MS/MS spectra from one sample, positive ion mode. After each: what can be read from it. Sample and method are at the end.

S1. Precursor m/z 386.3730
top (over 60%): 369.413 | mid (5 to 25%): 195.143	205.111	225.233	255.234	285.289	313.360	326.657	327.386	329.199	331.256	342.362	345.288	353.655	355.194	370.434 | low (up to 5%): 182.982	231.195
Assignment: Tentative composition C22H48N3O2+. A better scan would help confirm this. Much of the strong signal is not assigned to this ion. RT 28.3 min.

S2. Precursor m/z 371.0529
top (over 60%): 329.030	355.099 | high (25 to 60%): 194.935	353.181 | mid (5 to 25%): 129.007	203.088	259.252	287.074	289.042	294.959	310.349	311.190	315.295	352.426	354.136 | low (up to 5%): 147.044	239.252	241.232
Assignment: Likely metal adduct ion. A better scan would help confirm this. Confidence 0.76. RT 27.1 min.

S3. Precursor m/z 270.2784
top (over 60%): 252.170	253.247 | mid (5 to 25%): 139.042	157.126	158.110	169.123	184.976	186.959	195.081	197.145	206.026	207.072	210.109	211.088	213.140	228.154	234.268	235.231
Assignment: Tentative composition C17H36NO+. A better scan would help confirm this. Much of the strong signal is not assigned to this ion. RT 27.4 min.

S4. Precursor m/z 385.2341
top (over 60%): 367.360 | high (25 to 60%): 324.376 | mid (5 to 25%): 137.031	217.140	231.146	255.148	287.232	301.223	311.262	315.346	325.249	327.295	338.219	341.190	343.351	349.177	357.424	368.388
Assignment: Tentative composition C22H34NaO4+. A better scan would help confirm this. RT 27.6 min.

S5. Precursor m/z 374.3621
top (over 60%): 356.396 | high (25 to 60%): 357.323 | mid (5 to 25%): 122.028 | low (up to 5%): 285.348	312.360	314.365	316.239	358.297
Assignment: Tentative composition C22H48NO3+. A better scan would help confirm this. RT 26.2 min.

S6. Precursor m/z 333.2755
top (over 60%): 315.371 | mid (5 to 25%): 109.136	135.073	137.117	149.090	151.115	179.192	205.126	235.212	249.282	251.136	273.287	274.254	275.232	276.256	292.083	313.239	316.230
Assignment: The ion is C20H38NaO2+. This ion alone may not settle the call. Much of the strong signal is not assigned to this ion. RT 27.9 min.

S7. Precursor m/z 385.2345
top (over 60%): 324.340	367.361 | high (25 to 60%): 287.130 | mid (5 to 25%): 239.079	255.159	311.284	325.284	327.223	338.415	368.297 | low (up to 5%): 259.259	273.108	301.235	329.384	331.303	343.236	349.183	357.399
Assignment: The ion is C22H34NaO4+. A better scan would help confirm this. RT 26.6 min.

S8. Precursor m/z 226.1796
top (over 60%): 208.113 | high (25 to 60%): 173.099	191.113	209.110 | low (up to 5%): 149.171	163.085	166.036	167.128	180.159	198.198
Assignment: The ion is C13H24NO2+. A better scan would help confirm this. Much of the strong signal is not assigned to this ion. RT 28.2 min.

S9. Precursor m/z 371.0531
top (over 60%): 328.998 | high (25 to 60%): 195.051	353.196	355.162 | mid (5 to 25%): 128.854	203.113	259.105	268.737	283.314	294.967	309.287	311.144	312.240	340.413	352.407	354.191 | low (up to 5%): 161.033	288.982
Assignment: Likely metal adduct ion. A better scan would help confirm this. Confidence 0.76. RT 28.1 min.

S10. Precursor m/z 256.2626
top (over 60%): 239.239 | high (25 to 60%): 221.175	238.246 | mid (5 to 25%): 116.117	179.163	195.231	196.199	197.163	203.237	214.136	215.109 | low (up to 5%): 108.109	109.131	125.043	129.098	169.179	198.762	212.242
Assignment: Tentative composition C16H34NO+. RT 27.9 min.

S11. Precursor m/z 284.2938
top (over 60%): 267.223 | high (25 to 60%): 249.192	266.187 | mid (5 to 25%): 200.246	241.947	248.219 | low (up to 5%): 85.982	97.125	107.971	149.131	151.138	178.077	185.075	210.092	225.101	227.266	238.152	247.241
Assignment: Tentative composition C18H38NO+. Much of the strong signal is not assigned to this ion. RT 27.3 min.

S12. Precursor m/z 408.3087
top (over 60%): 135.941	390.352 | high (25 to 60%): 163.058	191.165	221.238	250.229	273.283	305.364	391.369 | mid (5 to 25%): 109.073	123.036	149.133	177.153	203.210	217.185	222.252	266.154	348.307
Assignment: Tentative composition C24H42NO4+. Much of the strong signal is not assigned to this ion. RT 28.1 min.

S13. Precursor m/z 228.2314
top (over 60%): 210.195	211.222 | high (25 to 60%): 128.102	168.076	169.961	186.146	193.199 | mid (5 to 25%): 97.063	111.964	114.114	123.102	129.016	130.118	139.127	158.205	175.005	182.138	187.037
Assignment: Tentative composition C14H30NO+. Much of the strong signal is not assigned to this ion. RT 27.3 min.

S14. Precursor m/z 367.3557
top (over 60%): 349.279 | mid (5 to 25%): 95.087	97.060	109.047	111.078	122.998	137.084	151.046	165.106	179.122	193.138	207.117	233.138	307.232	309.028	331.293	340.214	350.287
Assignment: Tentative composition C24H47O2+. Much of the strong signal is not assigned to this ion. RT 27.8 min.

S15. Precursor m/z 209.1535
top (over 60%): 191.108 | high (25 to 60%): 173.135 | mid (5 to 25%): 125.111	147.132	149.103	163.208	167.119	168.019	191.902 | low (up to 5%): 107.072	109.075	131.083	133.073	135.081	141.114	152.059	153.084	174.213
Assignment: The ion is C13H21O2+. A better scan would help confirm this. Much of the strong signal is not assigned to this ion. RT 26.7 min.

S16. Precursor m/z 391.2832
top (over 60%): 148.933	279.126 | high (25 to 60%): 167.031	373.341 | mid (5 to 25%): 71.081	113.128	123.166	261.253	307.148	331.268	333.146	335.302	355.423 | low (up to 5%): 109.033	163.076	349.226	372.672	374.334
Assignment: Tentative composition C24H39O4+. Much of the strong signal is not assigned to this ion. RT 28.4 min.

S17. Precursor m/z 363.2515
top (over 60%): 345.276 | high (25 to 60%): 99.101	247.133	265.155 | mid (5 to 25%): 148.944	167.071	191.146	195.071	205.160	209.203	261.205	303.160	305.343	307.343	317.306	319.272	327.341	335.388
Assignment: Tentative composition C22H35O4+. Much of the strong signal is not assigned to this ion. RT 26.2 min.

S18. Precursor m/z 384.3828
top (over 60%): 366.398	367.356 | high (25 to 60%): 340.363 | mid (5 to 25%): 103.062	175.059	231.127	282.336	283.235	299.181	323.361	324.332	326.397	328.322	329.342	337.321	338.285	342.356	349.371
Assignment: Tentative composition C24H50NO2+. RT 28.0 min.

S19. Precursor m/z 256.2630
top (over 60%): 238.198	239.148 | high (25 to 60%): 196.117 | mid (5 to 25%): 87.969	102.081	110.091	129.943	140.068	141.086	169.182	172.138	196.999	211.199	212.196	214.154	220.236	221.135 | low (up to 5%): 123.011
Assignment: Tentative composition C16H34NO+. A better scan would help confirm this. Much of the strong signal is not assigned to this ion. RT 26.9 min.

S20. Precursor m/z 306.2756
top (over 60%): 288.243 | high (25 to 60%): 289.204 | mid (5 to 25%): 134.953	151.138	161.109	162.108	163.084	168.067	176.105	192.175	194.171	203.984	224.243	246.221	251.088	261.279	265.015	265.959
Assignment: Tentative composition C18H37NNaO+. This ion alone may not settle the call. Confidence 0.54. RT 27.9 min.

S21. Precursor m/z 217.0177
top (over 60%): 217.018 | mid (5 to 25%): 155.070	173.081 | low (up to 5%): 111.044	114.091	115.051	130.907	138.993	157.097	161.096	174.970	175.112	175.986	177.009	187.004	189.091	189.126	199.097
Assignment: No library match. Formula: undetermined. By mass alone: 111.044 C6H7O2+. RT 26.4 min.

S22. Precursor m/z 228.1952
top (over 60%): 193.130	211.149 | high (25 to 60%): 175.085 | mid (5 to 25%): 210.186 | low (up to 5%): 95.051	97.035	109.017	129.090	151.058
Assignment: The ion is C13H26NO2+. A better scan would help confirm this. Much of the strong signal is not assigned to this ion. RT 28.3 min.

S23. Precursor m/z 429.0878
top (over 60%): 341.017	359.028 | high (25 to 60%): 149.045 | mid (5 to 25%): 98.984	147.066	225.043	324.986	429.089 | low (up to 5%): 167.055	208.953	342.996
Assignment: Likely siloxane background ion. Confidence 0.95. RT 27.0 min.

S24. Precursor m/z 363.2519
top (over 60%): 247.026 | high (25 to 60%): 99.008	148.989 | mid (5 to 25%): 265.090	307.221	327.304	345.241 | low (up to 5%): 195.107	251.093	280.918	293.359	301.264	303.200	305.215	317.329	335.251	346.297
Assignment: Tentative composition C22H35O4+. Much of the strong signal is not assigned to this ion. RT 27.1 min.

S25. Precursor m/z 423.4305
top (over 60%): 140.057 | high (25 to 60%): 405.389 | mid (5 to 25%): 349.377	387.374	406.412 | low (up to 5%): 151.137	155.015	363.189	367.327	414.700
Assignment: Tentative composition C27H55N2O+. A better scan would help confirm this. Much of the strong signal is not assigned to this ion. RT 26.6 min.

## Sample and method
Organism or sample type: Homo sapiens
Instrument: LTQ Orbitrap Velos
Sample: method: lipidomics, positive mode; material: Calu-3 2B4 cells; treatment: MERS-CoV expressing RFP infection; time: 0 hours
Data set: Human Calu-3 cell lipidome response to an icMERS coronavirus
